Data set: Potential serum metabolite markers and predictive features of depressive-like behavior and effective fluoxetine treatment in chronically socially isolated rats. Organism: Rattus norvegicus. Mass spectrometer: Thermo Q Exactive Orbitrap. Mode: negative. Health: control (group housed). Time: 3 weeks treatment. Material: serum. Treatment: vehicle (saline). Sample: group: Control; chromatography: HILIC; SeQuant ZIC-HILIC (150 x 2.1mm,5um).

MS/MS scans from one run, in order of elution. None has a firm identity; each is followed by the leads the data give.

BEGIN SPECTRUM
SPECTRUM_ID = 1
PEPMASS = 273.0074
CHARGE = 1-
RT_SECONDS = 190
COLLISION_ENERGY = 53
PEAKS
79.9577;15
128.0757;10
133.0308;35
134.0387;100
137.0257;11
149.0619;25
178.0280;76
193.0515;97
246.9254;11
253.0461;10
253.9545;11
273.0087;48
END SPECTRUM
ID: C10H9O7S-; most likely C10H10O7S as [M-H]-. No structure assigned. Class: Cinnamic acids and derivatives. A better scan would help confirm this. Confidence 0.92.
Annotated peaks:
  273.0087: C10H9O7S- (precursor)
  193.0515: C10H9O4- (loss of SO3)
  178.0280: C9H6O4-•
  149.0619: C9H9O2- (loss of CO5S)
  137.0257: C7H5O3- (loss of C3H4O4S)
  134.0387: C8H6O2-•
  133.0308: C8H5O2- (loss of C2H4O5S)
Structure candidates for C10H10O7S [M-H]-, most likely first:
  31% ferulic acid 4-sulfate, COc1cc(C=CC(=O)O)ccc1OS(=O)(=O)O
  5% Isoferulic acid 3-sulfate, COc1ccc(C=CC(=O)O)cc1OS(=O)(=O)O
  4% COc1ccc(C=CC(=O)O)c(OS(=O)(=O)O)c1 (in silico)
  60% something else

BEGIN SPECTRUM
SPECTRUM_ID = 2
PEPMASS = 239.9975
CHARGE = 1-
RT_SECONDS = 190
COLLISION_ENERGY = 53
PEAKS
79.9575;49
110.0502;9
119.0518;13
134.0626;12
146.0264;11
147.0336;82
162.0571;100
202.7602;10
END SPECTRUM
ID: The ion is C9H6NO5S-. A better scan would help confirm this. Much of the strong signal is not assigned to this ion.

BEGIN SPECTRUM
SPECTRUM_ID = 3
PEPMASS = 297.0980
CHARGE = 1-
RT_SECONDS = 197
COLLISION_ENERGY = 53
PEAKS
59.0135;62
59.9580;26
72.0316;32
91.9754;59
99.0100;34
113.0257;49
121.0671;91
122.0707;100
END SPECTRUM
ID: C14H17O7-; most likely C14H18O7 as [M-H]-. No structure assigned. Class: Organooxygen compounds. A better scan would help confirm this. Confidence 0.90.
Annotated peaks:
  121.0671: C8H9O- (loss of C6H8O6)
  113.0257: C5H5O3- (loss of C9H12O4)
  99.0100: C4H3O3- (loss of C10H14O4)
  59.0135: C2H3O2-
Structure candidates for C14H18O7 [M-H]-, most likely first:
  14% 4-ethylphenol glucuronide, CCc1ccc(OC2OC(C(=O)O)C(O)C(O)C2O)cc1
  4% 6-(3-ethylphenoxy)-3,4,5-trihydroxyoxane-2-carboxylic acid, CCc1cccc(OC2OC(C(=O)O)C(O)C(O)C2O)c1
  82% something else
